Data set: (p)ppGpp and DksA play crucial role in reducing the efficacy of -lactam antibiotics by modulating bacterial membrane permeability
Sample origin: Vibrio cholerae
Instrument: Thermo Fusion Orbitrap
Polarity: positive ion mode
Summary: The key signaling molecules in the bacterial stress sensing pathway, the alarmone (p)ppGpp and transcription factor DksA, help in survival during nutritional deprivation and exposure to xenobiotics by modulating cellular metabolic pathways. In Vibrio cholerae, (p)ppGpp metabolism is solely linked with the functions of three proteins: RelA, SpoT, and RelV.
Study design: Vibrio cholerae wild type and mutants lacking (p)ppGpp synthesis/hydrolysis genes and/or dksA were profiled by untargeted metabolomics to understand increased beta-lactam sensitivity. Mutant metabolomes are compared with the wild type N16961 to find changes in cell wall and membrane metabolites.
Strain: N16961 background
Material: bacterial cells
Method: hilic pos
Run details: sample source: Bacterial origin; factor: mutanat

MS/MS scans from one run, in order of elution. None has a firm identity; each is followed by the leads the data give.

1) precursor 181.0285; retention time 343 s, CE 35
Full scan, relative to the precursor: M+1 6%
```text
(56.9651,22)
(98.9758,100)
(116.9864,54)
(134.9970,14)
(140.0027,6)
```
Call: Reads as inorganic or metal-containing ion.

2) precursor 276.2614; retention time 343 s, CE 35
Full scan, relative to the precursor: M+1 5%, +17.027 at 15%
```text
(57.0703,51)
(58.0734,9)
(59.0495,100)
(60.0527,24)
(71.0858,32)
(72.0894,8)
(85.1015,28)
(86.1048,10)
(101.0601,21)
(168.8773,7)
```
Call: Likely formula C16H34O3 ([M+H]+, ion C16H35O3+). What was isolated is the M+1 isotope of that ion.

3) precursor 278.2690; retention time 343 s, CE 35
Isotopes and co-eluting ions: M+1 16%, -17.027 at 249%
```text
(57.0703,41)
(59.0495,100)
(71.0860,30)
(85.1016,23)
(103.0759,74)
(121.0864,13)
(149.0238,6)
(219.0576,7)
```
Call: [M+NH4]+ of C15H32O3; a weak lead is 1-[2-(2-methoxyethoxy)ethoxy]decane, CCCCCCCCCCOCCOCCOC or something close to it.
Structure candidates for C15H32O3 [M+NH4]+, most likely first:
  1-[2-(2-methoxyethoxy)ethoxy]decane, CCCCCCCCCCOCCOCCOC 0.52
  2-(1-decoxypropan-2-yloxy)ethanol, CCCCCCCCCCOCC(C)OCCO 0.04
  something else 0.44
Fragment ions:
  57.0703 C4H9+
  59.0495 C3H7O+
  71.0860 C5H11+
  85.1016 C6H13+
  103.0759 C5H11O2+
  121.0864 C5H13O3+

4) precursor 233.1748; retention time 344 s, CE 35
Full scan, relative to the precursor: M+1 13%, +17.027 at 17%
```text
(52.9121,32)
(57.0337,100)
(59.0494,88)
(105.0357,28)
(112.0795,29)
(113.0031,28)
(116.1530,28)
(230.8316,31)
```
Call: Tentative composition C12H25O4+.
Structure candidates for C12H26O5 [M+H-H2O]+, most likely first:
  Tetrapropylene glycol, CC(O)COC(C)COC(C)COC(C)CO 0.14
  something else 0.86
Fragment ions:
  57.0337 C3H5O+
  59.0494 C3H7O+

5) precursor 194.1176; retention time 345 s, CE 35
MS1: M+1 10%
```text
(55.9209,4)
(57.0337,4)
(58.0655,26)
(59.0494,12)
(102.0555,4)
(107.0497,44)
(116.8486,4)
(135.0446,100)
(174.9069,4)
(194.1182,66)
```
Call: Likely formula C11H16NO2 ([M]+, ion C11H16NO2+).
Structure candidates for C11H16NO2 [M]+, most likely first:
  (4-carboxyphenyl)methyl-trimethylazanium, C[N+](C)(C)Cc1ccc(C(=O)O)cc1 0.56
  (3-carboxyphenyl)methyl-trimethylazanium, C[N+](C)(C)Cc1cccc(C(=O)O)c1 0.06
  something else 0.38
Fragment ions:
  57.0337 C3H5O+
  58.0655 C3H8N+
  59.0494 C3H7O+
  102.0555 C4H8NO2+ (loss of C7H8)
  107.0497 C7H7O+ (loss of C4H9NO)
  135.0446 C8H7O2+ (loss of C3H9N)
  194.1182 precursor

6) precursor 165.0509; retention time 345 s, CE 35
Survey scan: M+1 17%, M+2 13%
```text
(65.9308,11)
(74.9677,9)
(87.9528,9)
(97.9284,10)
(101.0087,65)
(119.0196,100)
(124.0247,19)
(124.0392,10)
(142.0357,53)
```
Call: Probably not a sample metabolite as such: magnesium adduct ion, MgC6H9N2O2+.

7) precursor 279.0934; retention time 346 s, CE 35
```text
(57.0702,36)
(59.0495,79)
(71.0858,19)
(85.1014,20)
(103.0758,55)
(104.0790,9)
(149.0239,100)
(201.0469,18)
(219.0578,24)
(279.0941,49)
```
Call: Tentative composition C18H16OP+. The spectrum may be mixed.

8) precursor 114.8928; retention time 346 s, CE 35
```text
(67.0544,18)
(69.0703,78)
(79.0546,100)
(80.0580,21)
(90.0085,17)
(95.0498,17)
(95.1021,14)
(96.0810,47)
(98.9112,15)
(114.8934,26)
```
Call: Unassigned.
